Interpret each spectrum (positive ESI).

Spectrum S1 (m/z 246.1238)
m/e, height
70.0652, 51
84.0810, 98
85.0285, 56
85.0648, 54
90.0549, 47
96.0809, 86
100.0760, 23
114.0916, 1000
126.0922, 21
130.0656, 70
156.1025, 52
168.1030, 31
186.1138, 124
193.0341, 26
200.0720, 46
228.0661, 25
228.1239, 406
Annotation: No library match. No confident formula. Fragments with one fitting formula: 156.1025 C8H14NO2+, 130.0656 C9H8N+, 114.0916 C6H12NO+, 96.0809 C6H10N+, 85.0648 C5H9O+, 85.0285 C4H5O2+, 84.0810 C5H10N+, 70.0652 C4H8N+. Retention 8.6 min.

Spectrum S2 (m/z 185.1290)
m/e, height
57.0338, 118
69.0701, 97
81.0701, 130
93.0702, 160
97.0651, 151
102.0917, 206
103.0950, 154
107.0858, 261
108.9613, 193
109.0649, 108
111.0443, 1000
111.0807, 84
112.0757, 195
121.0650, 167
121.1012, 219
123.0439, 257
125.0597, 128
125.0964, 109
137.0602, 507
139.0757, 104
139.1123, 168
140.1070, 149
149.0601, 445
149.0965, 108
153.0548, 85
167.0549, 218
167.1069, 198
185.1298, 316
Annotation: Best ion formula, uncertain: C9H17N2O2+. Retention 8.6 min.
Fragment ions: 57.0338 = C3H5O+ | 69.0701 = C5H9+ | 81.0701 = C6H9+ | 93.0702 = C7H9+ | 97.0651 = C6H9O+ | 102.0917 = C5H12NO+ | 107.0858 = C8H11+ | 109.0649 = C7H9O+ | 111.0443 = C6H7O2+ | 111.0807 = C7H11O+ | 112.0757 = C6H10NO+ | 121.0650 = C8H9O+ | 125.0597 = C7H9O2+ | 125.0964 = C8H13O+ | 139.0757 = C8H11O2+ | 140.1070 = C8H14NO+ | 185.1298 = C9H17N2O2+ precursor

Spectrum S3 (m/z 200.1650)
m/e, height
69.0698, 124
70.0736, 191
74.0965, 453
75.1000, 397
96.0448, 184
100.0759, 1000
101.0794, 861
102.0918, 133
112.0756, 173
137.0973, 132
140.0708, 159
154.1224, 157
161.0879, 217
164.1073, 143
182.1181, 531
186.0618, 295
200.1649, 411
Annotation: Ion C11H22NO2+, likely [M+H]+ of C11H21NO2; structure open. Retention 8.6 min.

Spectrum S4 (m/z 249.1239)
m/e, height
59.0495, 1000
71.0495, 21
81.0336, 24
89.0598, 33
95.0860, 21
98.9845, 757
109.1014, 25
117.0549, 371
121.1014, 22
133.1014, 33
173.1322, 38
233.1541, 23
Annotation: Best ion formula, uncertain: C13H17N2O3+. This spectrum alone may not be enough to confirm it. Retention 8.6 min.
Fragment ions: 59.0495 = C3H7O+ | 117.0549 = C5H9O3+

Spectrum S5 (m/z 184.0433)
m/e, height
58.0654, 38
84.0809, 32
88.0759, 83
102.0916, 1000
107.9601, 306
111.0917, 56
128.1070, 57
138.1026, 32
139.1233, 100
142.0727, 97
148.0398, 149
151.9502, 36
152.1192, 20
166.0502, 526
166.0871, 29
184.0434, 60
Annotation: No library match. No confident formula. Retention 8.6 min.

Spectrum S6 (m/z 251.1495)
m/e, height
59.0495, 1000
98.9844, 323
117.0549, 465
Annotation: Ion C11H23O6+, likely [M+H]+ of C11H22O6; structure open. Retention 8.7 min.
Fragment ions: 59.0495 = C3H7O+ | 117.0549 = C5H9O3+

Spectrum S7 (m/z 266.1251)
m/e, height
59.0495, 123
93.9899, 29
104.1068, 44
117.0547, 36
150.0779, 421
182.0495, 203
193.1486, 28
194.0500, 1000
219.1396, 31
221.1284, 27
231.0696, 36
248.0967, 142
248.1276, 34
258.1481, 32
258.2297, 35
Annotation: Ion formula C11H16N5O3+; adduct and structure open. This scan alone may not settle the call. Retention 8.7 min.

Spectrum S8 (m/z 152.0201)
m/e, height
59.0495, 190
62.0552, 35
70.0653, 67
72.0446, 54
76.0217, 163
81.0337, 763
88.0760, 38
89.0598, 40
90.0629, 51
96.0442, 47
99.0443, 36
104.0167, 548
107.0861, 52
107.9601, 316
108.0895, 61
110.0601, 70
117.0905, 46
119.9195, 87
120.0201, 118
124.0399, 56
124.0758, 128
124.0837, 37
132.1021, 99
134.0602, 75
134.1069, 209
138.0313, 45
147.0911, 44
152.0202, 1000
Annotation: Best ion formula, uncertain: C4H10NOS2+. This scan alone may not settle the call. Retention 8.7 min.

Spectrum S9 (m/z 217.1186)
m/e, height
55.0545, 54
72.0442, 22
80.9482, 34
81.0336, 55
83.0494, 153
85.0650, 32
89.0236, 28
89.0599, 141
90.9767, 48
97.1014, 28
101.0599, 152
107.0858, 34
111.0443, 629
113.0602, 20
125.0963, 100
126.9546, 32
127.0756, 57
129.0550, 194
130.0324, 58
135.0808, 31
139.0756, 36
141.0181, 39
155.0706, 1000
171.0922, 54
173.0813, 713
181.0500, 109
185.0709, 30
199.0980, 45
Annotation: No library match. Candidate ion formulas, none certain: C9H17N2O4+, score 0.43. Fragments with one fitting formula: 173.0813 C8H13O4+, 155.0706 C8H11O3+, 129.0550 C6H9O3+, 127.0756 C7H11O2+, 125.0963 C8H13O+, 111.0443 C6H7O2+, 101.0599 C5H9O2+, 89.0599 C4H9O2+, 83.0494 C5H7O+, 81.0336 C5H5O+, 55.0545 C4H7+. Retention 8.8 min.

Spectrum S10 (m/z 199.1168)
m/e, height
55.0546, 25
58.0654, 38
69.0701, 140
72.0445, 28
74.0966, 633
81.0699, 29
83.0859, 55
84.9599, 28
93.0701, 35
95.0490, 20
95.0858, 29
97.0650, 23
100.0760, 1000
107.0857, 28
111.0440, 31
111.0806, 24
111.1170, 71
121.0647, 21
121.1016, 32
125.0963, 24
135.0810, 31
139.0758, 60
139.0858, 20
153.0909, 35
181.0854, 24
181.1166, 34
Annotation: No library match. No confident formula. Fragments with one fitting formula: 111.1170 C8H15+, 100.0760 C5H10NO+, 83.0859 C6H11+, 74.0966 C4H12N+, 69.0701 C5H9+. Retention 8.8 min.

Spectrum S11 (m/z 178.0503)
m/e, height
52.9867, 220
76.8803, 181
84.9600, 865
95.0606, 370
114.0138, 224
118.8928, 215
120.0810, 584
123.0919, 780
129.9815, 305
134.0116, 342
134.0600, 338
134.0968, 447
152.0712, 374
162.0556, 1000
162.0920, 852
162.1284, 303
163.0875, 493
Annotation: Ion C9H8NO3+, likely [M+H]+ of C9H7NO3; structure open. Some main peaks are unassigned, so the spectrum may be mixed. Retention 8.8 min.

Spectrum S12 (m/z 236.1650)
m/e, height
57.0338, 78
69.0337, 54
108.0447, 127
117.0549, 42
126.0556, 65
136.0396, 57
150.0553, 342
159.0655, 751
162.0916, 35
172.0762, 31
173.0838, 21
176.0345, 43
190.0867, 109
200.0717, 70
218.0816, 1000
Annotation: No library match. No confident formula. Fragments with one fitting formula: 126.0556 C6H8NO2+, 108.0447 C6H6NO+, 69.0337 C4H5O+, 57.0338 C3H5O+. Retention 8.8 min.

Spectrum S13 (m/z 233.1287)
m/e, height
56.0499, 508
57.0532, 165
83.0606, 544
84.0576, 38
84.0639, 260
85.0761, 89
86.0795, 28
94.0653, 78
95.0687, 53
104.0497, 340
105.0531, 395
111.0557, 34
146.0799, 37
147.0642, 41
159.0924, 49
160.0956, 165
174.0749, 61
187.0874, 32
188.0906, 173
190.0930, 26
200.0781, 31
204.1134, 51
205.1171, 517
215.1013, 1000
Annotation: Best ion formula, uncertain: C13H17N2O2+. This scan alone may not settle the call. Some main peaks are unassigned, so the spectrum may be mixed. Retention 8.9 min.

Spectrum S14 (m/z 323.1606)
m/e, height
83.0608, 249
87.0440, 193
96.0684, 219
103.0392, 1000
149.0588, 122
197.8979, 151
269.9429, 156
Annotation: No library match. Candidate ion formulas, none certain: C16H23N2O5+, score 0.38. Fragments with one fitting formula: 103.0392 C4H7O3+, 87.0440 C4H7O2+, 83.0608 C4H7N2+. Retention 8.9 min.

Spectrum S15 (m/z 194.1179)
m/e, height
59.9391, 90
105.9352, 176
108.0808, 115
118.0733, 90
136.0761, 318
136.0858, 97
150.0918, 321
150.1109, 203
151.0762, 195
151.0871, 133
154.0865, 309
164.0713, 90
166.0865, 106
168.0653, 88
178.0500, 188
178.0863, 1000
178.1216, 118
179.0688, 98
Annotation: Best ion formula, uncertain: C11H16NO2+. Retention 8.9 min.
Fragment ions: 108.0808 = C7H10N+ | 136.0761 = C8H10NO+ | 150.0918 = C9H12NO+ | 151.0762 = C9H11O2+ | 154.0865 = C8H12NO2+ | 164.0713 = C9H10NO2+ | 166.0865 = C9H12NO2+ | 178.0863 = C10H12NO2+

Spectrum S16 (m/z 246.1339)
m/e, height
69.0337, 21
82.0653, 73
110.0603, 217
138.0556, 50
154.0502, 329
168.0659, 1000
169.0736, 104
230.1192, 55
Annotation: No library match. No confident formula. Fragments with one fitting formula: 110.0603 C6H8NO+, 82.0653 C5H8N+. Retention 9.0 min.

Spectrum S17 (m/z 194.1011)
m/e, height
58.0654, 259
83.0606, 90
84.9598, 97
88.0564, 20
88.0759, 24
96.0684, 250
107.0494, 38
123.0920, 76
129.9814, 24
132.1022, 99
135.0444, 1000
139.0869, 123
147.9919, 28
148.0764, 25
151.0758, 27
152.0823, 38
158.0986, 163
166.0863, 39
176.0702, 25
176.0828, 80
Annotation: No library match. No confident formula. Fragments with one fitting formula: 132.1022 C6H14NO2+, 83.0606 C4H7N2+, 58.0654 C3H8N+. Retention 9.0 min.

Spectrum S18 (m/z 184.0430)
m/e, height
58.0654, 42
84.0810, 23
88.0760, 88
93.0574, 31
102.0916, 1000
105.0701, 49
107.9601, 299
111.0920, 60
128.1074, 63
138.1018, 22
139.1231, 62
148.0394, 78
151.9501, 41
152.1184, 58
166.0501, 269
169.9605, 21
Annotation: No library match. No confident formula. Retention 9.1 min.

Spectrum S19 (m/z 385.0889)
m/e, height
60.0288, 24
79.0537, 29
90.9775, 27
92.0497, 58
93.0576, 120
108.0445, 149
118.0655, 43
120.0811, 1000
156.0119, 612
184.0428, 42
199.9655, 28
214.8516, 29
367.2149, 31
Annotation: Best ion formula, uncertain: C16H21N2O5S2+. Retention 9.1 min.
Fragment ions: 92.0497 = C6H6N+ | 93.0576 = C6H7N+• | 108.0445 = C6H6NO+ | 118.0655 = C8H8N+ | 120.0811 = C8H10N+ | 156.0119 = C6H6NO2S+ | 184.0428 = C8H10NO2S+
Candidates for C16H20N2O5S2 [M+H]+, with the chance of each: 46% 4-[2-[2-(4-aminophenyl)sulfonylethoxy]ethylsulfonyl]aniline, Nc1ccc(S(=O)(=O)CCOCCS(=O)(=O)c2ccc(N)cc2)cc1 | 54% other

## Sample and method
MS platform: Q Exactive
Preparation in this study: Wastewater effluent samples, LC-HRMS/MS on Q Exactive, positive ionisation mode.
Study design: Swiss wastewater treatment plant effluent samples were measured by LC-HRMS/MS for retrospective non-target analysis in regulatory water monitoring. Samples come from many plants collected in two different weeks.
Material: wastewater effluent
Method: positive mode LC-MS/MS Q Exactive
Title: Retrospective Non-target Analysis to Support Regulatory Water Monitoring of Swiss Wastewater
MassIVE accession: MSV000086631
